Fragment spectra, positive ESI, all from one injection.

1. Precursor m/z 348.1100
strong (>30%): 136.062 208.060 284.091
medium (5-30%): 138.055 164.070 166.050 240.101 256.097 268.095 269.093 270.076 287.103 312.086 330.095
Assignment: Low-mass fragments fit 138.055 C7H8NO2+, 136.062 C5H6N5+. Often a marker: 136.062 (protonated adenine); isomers are possible. RT 149 s.

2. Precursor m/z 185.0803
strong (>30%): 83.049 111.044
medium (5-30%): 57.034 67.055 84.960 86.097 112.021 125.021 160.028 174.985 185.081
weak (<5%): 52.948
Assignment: C9H13O4+; most likely C9H12O4 as [M+H]+. No structure assigned. RT 46 s.
Fragment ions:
  57.034 C3H5O+
  67.055 C5H7+
  83.049 C5H7O+
  111.044 C6H7O2+ (C3H6O2 lost)
  185.081 C9H13O4+ (precursor)

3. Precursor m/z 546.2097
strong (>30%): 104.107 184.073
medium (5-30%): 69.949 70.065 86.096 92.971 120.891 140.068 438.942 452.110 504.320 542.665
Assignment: Low-mass fragments fit 104.107 C5H14NO+, 86.096 C5H12N+, 70.065 C4H8N+. Often a marker: 104.107 (choline); isomers are possible. RT 173 s.

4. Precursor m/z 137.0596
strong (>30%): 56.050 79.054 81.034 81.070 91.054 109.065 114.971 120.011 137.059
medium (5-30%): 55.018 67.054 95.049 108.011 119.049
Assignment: C8H9O2+; most likely C8H8O2 as [M+H]+. No structure assigned. RT 144 s.
Fragment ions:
  55.018 C3H3O+ (C5H6O lost)
  67.054 C5H7+ (C3H2O2 lost)
  79.054 C6H7+ (C2H2O2 lost)
  81.034 C5H5O+ (C3H4O lost)
  81.070 C6H9+ (C2O2 lost)
  91.054 C7H7+ (CH2O2 lost)
  95.049 C6H7O+ (C2H2O lost)
  109.065 C7H9O+ (CO lost)
  119.049 C8H7O+ (H2O lost)
  137.059 C8H9O2+ (precursor)
Candidates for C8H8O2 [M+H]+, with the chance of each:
  alpha-Methyl-2-furanacrolein, CC(C=O)=Cc1ccco1: 0.11
  3-(5-Methyl-2-furyl)prop-2-enal, Cc1ccc(C=CC=O)o1: 0.11
  2-prop-1-en-2-ylfuran-3-carbaldehyde, C=C(C)c1occc1C=O: 0.05
  not listed: 0.73

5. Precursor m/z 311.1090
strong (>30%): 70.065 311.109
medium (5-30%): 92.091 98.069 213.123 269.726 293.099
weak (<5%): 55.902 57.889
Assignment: Losses from the precursor: H2O to 293.099. Low-mass fragments fit 70.065 C4H8N+. Often a marker: 70.065 (proline immonium); isomers are possible. RT 35 s.

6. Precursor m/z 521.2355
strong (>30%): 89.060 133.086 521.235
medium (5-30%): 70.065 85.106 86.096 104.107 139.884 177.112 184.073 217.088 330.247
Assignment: Low-mass fragments fit 133.086 C6H13O3+, 104.107 C5H14NO+, 89.060 C4H9O2+, 86.096 C5H12N+, 70.065 C4H8N+. Often a marker: 133.086 (polyethylene glycol unit), 89.060 (polyethylene glycol unit); isomers are possible. RT 171 s.

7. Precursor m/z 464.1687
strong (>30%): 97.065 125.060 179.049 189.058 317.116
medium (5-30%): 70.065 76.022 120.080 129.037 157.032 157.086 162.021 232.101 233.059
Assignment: Ion formula probably C18H30N3O9S+. RT 129 s.
Fragment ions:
  70.065 C4H8N+
  76.022 C2H6NS+
  97.065 C6H9O+
  120.080 C8H10N+
  125.060 C7H9O2+
  129.037 C6H9OS+
  157.032 C7H9O2S+
  157.086 C8H13O3+
  162.021 C5H8NO3S+
  189.058 C8H13O3S+
  232.101 C10H18NO3S+
  317.116 C13H21N2O5S+

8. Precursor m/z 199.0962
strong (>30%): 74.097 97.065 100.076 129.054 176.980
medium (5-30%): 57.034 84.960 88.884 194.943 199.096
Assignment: Ion formula probably C10H15O4+. Much of the strong signal is not assigned to this ion. RT 96 s.

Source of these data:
Sample origin: Mus musculus
MS platform: Q Exactive
Preparation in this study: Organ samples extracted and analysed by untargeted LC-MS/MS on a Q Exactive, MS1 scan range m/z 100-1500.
Sex: female
Material: heart
Project: ABX 3D Mouse Plates 22-28
